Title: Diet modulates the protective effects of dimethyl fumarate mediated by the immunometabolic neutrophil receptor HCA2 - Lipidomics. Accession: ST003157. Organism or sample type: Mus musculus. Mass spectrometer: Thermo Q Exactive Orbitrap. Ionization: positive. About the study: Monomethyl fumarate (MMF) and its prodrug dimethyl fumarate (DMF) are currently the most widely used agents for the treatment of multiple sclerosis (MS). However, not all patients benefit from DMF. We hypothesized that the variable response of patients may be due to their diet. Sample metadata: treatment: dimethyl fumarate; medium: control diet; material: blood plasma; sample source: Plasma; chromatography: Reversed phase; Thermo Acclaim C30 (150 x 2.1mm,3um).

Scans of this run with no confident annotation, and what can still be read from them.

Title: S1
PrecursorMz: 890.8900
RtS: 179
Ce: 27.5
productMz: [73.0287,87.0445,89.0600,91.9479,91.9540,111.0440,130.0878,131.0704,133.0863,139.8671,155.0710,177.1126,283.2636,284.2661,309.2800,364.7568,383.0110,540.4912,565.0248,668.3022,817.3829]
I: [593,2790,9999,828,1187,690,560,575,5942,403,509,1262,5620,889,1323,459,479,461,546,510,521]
Small ions: 130.0878 C6H12NO2+, 89.0600 C4H9O2+, 87.0445 C4H7O2+, 73.0287 C3H5O2+. Possible markers: 89.0600 (polyethylene glycol unit). The spectrum may be mixed.

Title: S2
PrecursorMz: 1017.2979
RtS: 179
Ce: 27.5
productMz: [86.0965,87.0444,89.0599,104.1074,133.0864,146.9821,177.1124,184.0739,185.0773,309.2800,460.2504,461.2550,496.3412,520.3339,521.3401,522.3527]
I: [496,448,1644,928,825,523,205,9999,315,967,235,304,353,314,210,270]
Small ions: 104.1074 C5H14NO+, 89.0599 C4H9O2+. Possible markers: 89.0599 (polyethylene glycol unit). The spectrum may be mixed.

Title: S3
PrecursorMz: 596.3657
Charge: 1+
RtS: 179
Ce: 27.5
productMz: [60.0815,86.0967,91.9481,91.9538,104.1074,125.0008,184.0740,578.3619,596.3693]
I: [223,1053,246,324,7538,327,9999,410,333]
ion: [null,"C5H12N+",null,null,"C5H14NO+",null,"C5H15NO4P+","C32H53NO6P+ (loss of H2O)","precursor"]
A weak lead: LPC 24:6, C32H54NO7P, [M+H]+. (p = 0.58)

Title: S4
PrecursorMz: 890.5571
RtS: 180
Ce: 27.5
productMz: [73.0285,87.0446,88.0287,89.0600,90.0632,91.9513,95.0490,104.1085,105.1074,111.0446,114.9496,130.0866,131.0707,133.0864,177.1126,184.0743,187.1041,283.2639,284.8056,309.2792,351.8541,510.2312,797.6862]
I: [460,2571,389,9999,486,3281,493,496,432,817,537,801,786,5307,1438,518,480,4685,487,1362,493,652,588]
ion: ["C3H5O2+","C4H7O2+",null,"C4H9O2+",null,null,"C6H7O+","C5H14NO+",null,"C6H7O2+",null,"C6H12NO2+","C6H11O3+","C6H13O3+","C8H17O4+","C5H15NO4P+",null,"C18H35O2+",null,"C20H37O2+",null,null,null]
Tentative composition C42H86NO14P2+. Another ion of the same compound would help confirm this. (p = 0.61) The spectrum may be mixed.

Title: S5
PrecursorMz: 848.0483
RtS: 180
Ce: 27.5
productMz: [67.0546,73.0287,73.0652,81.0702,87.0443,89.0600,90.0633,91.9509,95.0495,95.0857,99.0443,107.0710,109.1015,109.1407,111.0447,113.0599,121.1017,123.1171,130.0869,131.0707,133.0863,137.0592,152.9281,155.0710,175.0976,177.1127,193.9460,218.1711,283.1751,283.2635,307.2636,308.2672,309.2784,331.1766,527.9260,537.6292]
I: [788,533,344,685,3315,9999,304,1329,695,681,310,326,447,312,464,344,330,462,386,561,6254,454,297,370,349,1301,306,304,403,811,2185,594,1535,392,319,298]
Small ions: 95.0857 C7H11+, 89.0600 C4H9O2+, 87.0443 C4H7O2+, 81.0702 C6H9+, 73.0287 C3H5O2+, 67.0546 C5H7+. Possible markers: 89.0600 (polyethylene glycol unit). The spectrum may be mixed.

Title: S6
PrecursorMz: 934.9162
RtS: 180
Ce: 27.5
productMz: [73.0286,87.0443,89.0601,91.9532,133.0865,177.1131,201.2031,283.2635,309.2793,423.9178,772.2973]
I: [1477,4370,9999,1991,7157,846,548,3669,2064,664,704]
Small ions: 89.0601 C4H9O2+, 87.0443 C4H7O2+, 73.0286 C3H5O2+. Possible markers: 89.0601 (polyethylene glycol unit). The spectrum may be mixed.

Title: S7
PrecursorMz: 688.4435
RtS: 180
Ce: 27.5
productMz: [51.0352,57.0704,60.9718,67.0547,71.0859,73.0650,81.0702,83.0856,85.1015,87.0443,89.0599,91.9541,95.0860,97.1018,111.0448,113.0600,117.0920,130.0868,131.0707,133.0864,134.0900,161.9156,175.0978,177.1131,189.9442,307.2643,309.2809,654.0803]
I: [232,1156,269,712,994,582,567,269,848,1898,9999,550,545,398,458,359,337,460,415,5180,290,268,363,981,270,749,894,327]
Ranked ion formulas (unconfirmed): C32H66NO14+ (96% of fragment height); C39H62NO9+ (96% of fragment height). Small ions: 95.0860 C7H11+, 89.0599 C4H9O2+, 87.0443 C4H7O2+, 85.1015 C6H13+, 81.0702 C6H9+, 71.0859 C5H11+, 67.0547 C5H7+, 57.0704 C4H9+. Possible markers: 89.0599 (polyethylene glycol unit). The spectrum may be mixed.

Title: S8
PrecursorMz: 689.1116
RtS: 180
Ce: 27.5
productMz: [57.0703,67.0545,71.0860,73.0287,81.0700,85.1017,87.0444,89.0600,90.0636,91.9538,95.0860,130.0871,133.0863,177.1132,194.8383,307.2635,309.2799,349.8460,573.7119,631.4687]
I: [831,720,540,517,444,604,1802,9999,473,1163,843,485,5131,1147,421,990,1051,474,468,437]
Small ions: 95.0860 C7H11+, 89.0600 C4H9O2+, 87.0444 C4H7O2+, 85.1017 C6H13+, 73.0287 C3H5O2+, 71.0860 C5H11+, 67.0545 C5H7+, 57.0703 C4H9+. Possible markers: 89.0600 (polyethylene glycol unit). The spectrum may be mixed.

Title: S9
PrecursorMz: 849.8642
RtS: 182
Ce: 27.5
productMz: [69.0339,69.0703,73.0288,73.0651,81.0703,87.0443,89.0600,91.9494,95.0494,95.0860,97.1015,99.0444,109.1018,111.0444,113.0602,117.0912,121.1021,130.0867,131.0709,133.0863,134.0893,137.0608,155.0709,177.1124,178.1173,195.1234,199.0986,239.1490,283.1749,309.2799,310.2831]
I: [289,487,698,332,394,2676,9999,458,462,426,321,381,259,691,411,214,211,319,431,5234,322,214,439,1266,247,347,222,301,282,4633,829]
Small ions: 89.0600 C4H9O2+, 87.0443 C4H7O2+, 73.0288 C3H5O2+. Possible markers: 89.0600 (polyethylene glycol unit).

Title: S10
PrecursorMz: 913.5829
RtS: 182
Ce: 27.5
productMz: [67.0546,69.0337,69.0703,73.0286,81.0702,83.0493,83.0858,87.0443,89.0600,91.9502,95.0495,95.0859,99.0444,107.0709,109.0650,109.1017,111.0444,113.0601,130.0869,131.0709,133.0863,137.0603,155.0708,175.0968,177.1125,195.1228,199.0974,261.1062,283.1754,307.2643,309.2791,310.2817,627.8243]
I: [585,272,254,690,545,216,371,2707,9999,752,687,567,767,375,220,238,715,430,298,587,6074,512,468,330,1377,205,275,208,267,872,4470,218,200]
Small ions: 95.0859 C7H11+, 89.0600 C4H9O2+, 87.0443 C4H7O2+, 81.0702 C6H9+, 73.0286 C3H5O2+, 67.0546 C5H7+. Possible markers: 89.0600 (polyethylene glycol unit). The spectrum may be mixed.

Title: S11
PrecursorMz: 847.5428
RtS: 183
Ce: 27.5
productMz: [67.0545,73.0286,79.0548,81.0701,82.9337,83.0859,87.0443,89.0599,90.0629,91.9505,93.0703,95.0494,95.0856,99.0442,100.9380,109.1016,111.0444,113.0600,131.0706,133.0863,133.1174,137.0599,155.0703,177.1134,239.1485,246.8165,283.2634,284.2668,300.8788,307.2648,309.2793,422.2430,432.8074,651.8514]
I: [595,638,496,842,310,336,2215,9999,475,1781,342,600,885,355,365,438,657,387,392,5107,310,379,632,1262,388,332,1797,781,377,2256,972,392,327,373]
Small ions: 95.0856 C7H11+, 89.0599 C4H9O2+, 87.0443 C4H7O2+, 81.0701 C6H9+, 73.0286 C3H5O2+, 67.0545 C5H7+. Possible markers: 89.0599 (polyethylene glycol unit).

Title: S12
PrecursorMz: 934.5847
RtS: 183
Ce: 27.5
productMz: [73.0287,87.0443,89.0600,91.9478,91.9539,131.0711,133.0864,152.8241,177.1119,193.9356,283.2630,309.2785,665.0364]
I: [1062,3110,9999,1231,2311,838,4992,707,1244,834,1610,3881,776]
Small ions: 89.0600 C4H9O2+, 87.0443 C4H7O2+, 73.0287 C3H5O2+. Possible markers: 89.0600 (polyethylene glycol unit).

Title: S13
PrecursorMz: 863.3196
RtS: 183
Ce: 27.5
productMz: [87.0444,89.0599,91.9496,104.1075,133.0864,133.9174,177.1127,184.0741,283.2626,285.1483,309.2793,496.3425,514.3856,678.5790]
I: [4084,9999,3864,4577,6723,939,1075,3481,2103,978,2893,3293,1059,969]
Small ions: 104.1075 C5H14NO+, 89.0599 C4H9O2+, 87.0444 C4H7O2+. Possible markers: 104.1075 (choline), 89.0599 (polyethylene glycol unit).

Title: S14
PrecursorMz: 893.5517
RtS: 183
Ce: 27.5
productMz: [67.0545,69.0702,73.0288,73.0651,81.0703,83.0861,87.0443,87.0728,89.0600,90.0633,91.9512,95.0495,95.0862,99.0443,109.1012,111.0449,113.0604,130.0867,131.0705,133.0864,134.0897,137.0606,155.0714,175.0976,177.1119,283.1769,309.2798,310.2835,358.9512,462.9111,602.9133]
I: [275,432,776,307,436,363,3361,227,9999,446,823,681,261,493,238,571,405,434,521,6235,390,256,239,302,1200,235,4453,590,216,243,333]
Small ions: 89.0600 C4H9O2+, 87.0443 C4H7O2+, 73.0288 C3H5O2+. Possible markers: 89.0600 (polyethylene glycol unit).

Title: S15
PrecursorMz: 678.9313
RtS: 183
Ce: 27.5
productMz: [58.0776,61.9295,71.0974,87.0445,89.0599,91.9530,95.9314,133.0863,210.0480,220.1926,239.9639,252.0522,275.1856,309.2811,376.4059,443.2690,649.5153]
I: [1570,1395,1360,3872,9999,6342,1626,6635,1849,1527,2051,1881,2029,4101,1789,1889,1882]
Small ions: 89.0599 C4H9O2+, 87.0445 C4H7O2+. Possible markers: 89.0599 (polyethylene glycol unit).

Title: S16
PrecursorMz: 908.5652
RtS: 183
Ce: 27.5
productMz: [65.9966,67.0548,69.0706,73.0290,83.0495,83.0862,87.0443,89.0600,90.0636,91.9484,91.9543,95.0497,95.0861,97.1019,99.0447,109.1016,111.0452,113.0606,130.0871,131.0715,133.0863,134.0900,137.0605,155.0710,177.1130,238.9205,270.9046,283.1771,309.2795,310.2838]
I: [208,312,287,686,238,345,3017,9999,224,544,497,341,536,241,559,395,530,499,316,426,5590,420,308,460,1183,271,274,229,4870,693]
Small ions: 111.0452 C6H7O2+, 95.0861 C7H11+, 89.0600 C4H9O2+, 87.0443 C4H7O2+, 73.0290 C3H5O2+. Possible markers: 89.0600 (polyethylene glycol unit).
